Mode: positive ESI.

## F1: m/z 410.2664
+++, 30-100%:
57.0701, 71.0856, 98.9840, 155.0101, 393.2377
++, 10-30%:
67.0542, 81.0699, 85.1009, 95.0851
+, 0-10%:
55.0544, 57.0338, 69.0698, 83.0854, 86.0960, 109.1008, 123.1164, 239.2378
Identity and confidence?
Assigned ions: 155.0101 C3H8O5P+, 98.9840 H4O4P+. [M+NH4]+ of C19H37O6P; a weak lead is CPA(16:0/0:0), CCCCCCCCCCCCCCCC(=O)OCC1COP(=O)(O)O1 or something close to it. Likely class: Glycerophospholipids. (p = 0.69). CE 27.5.
Possible structures for C19H37O6P [M+NH4]+ (probability): CPA(16:0/0:0), CCCCCCCCCCCCCCCC(=O)OCC1COP(=O)(O)O1 (0.69) | other (0.31)

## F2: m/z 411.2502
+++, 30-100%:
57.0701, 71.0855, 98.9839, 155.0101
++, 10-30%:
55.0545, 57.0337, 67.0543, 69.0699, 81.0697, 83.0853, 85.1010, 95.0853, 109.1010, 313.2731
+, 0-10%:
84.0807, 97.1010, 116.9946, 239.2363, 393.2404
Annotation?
Neutral losses: H3PO4 to 313.2731. Assigned ions: 313.2731 C19H37O3+, 155.0101 C3H8O5P+, 98.9839 H4O4P+, 95.0853 C7H11+, 71.0855 C5H11+, 57.0701 C4H9+. Probably LPA 16:0, C19H39O7P, as [M+H]+. (p = 0.80). CE 27.5.

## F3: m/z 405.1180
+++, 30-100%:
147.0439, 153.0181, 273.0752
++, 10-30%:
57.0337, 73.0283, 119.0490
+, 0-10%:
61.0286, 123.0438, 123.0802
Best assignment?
Neutral losses: C5H8O4 to 273.0752. Main product ions: 273.0752 C15H13O5+, 153.0181 C7H5O4+. [M+H]+ of C20H20O9; a weak lead is Naringenin-7-O-xylopyranoside, O=C1CC(c2ccc(O)cc2)Oc2cc(OC3OCC(O)C(O)C3O)cc(O)c21 or something close to it. Likely class: Flavonoids. (p = 0.50). CE 27.5.
Possible structures for C20H20O9 [M+H]+ (probability): Naringenin-7-O-xylopyranoside, O=C1CC(c2ccc(O)cc2)Oc2cc(OC3OCC(O)C(O)C3O)cc(O)c21 (0.21) | Chalconaringenin 2'-xyloside, O=C(C=Cc1ccc(O)cc1)c1c(O)cc(O)cc1OC1OCC(O)C(O)C1O (0.08) | other (0.71)

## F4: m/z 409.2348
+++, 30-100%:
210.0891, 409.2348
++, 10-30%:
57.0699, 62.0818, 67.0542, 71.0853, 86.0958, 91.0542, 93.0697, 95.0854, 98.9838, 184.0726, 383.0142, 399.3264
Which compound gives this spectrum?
Low-mass fragments fit 95.0854 C7H11+, 93.0697 C7H9+, 91.0542 C7H7+, 86.0958 C5H12N+, 71.0853 C5H11+, 67.0542 C5H7+, 57.0699 C4H9+. CE 27.5.

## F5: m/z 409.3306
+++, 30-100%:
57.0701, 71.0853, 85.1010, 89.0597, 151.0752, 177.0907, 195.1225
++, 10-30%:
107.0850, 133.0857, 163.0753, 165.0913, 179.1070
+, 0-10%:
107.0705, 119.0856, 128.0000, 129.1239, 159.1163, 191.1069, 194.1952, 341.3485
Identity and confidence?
Peaks explained: 151.0752 C9H11O2+, 85.1010 C6H13+, 71.0853 C5H11+, 57.0701 C4H9+. Best ion formula, uncertain: C25H45O4+. (p = 0.68). CE 27.5.

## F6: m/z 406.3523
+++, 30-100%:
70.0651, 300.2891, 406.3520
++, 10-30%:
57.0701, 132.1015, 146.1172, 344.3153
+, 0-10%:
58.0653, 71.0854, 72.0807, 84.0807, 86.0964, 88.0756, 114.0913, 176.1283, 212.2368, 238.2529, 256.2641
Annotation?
Main product ions: 344.3153 C20H42NO3+, 300.2891 C18H38NO2+, 70.0651 C4H8N+, 57.0701 C4H9+. [M+H]+ of C22H47NO5; a weak lead is CCCCCCCCCCCCN(CCOCCO)CCOCCOCCO or something close to it. (p = 0.70). CE 27.5.
Possible structures for C22H47NO5 [M+H]+ (probability): CCCCCCCCCCCCN(CCOCCO)CCOCCOCCO (0.70) | CCCCCCCCCCCCN(CCO)CCOCCOCCOCCO (0.03) | other (0.27)

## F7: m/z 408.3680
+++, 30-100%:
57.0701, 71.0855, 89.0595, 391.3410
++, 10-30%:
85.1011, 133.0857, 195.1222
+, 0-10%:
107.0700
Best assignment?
Neutral losses: NH3 to 391.3410. [M+NH4]+ of C22H46O5; a weak lead is 2-[2-[2-(2-tetradecoxyethoxy)ethoxy]ethoxy]ethanol, CCCCCCCCCCCCCCOCCOCCOCCOCCO or something close to it. (p = 0.69). CE 27.5.
Possible structures for C22H46O5 [M+NH4]+ (probability): 2-[2-[2-(2-tetradecoxyethoxy)ethoxy]ethoxy]ethanol, CCCCCCCCCCCCCCOCCOCCOCCOCCO (0.69) | other (0.31)

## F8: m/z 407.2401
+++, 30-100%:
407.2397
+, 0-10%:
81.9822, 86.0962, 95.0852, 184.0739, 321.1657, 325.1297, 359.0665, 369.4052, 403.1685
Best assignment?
Low-mass fragments fit 95.0852 C7H11+, 86.0962 C5H12N+. CE 27.5.

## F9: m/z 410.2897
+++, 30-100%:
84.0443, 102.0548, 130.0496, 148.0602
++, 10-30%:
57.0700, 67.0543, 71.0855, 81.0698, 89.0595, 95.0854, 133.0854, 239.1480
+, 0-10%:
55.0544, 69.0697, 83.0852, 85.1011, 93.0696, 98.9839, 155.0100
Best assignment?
Peaks explained: 148.0602 C5H10NO4+, 130.0496 C5H8NO3+, 102.0548 C4H8NO2+, 84.0443 C4H6NO+, 81.0698 C6H9+, 67.0543 C5H7+. C23H40NO5+; most likely C23H39NO5 as [M+H]+. No structure assigned. (p = 0.92). CE 27.5.

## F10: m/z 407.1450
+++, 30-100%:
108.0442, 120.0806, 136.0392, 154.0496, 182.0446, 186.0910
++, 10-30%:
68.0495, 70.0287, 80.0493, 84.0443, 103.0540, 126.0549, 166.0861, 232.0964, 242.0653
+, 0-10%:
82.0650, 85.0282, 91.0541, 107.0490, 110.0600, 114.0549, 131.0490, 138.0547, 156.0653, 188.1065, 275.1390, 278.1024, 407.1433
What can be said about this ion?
Formula candidates: C19H23N2O8+ (score 0.70, explains 100%). Top candidate: [M+H]+ of C19H22N2O8. If C19H23N2O8+: main product ions: 186.0910 C12H12NO+, 182.0446 C8H8NO4+, 136.0392 C7H6NO2+, 120.0806 C8H10N+. CE 27.5.

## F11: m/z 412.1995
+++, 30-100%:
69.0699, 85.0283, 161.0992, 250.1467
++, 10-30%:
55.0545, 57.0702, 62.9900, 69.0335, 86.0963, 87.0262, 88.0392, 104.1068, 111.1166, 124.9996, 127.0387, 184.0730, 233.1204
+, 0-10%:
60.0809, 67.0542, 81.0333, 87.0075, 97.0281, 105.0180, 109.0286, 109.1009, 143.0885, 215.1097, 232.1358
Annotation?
Neutral losses: C6H10O5 to 250.1467. Low-mass fragments fit 127.0387 C6H7O3+, 111.1166 C8H15+, 104.1068 C5H14NO+, 88.0392 C3H6NO2+, 86.0963 C5H12N+, 85.0283 C4H5O2+, 69.0699 C5H9+, 55.0545 C4H7+. Formula candidates: C17H34NO8S+ (score 0.38, explains 96%). CE 27.5.

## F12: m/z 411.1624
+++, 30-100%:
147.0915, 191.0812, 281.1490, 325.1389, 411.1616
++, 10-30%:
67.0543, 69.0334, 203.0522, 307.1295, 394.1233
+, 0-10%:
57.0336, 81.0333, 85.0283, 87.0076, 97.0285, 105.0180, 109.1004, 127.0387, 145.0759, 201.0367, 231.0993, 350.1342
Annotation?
Low-mass fragments fit 147.0915 C9H11N2+, 145.0759 C9H9N2+, 127.0387 C6H7O3+, 87.0076 C3H3O3+, 85.0283 C4H5O2+, 69.0334 C4H5O+, 67.0543 C5H7+, 57.0336 C3H5O+. Formula candidates: C16H23N6O7+ (score 0.41, explains 100%). CE 27.5.

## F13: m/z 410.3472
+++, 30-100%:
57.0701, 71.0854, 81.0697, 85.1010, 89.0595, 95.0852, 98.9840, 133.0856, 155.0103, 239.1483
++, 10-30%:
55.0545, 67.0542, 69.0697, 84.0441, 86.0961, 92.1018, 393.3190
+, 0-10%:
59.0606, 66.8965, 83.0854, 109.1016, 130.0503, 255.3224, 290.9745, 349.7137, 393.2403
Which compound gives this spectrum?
Peaks explained: 85.1010 C6H13+, 71.0854 C5H11+, 57.0701 C4H9+. Best ion formula, uncertain: C21H48NO6+. (p = 0.58). CE 27.5.
Possible structures for C21H44O6 [M+NH4]+ (probability): 2-[2-[2-[2-(2-undecoxyethoxy)ethoxy]ethoxy]ethoxy]ethanol, CCCCCCCCCCCOCCOCCOCCOCCOCCO (0.21) | other (0.79)

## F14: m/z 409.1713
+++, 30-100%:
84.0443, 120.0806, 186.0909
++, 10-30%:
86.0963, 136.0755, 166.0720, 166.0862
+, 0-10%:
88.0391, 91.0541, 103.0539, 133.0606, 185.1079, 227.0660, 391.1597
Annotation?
Fragments: 186.0909 C12H12NO+, 166.0862 C9H12NO2+, 136.0755 C8H10NO+, 120.0806 C8H10N+, 86.0963 C5H12N+, 84.0443 C4H6NO+. C18H25N4O7+; most likely C18H24N4O7 as [M+H]+. No structure assigned. (p = 0.83). CE 27.5.
Possible structures for C18H24N4O7 [M+H]+ (probability): NC(=O)CC(NC(=O)C(Cc1ccccc1)NC(=O)CCC(N)C(=O)O)C(=O)O (in silico) (0.05) | Glu-Phe-Asn, NC(=O)CC(NC(=O)C(Cc1ccccc1)NC(=O)C(N)CCC(=O)O)C(=O)O (0.05) | Gln-Phe-Asp, NC(=O)CCC(N)C(=O)NC(Cc1ccccc1)C(=O)NC(CC(=O)O)C(=O)O (0.04) | other (0.86)

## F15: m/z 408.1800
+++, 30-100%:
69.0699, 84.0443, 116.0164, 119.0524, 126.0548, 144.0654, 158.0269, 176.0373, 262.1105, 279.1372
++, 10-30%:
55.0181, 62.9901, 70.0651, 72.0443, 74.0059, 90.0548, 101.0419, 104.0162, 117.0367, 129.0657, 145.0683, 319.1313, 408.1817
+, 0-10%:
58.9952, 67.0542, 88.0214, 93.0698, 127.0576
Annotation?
Neutral losses: C5H7NO3 to 279.1372. Main product ions: 158.0269 C6H8NO2S+, 126.0548 C6H8NO2+, 84.0443 C4H6NO+. Best ion formula, uncertain: C16H30N3O7S+. (p = 0.65). CE 27.5.

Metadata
Study organism: Glycine max
Mass spectrometer: Q Exactive
Study: Reference metabolome of Glycine max, several tissues, redundant spectra removed
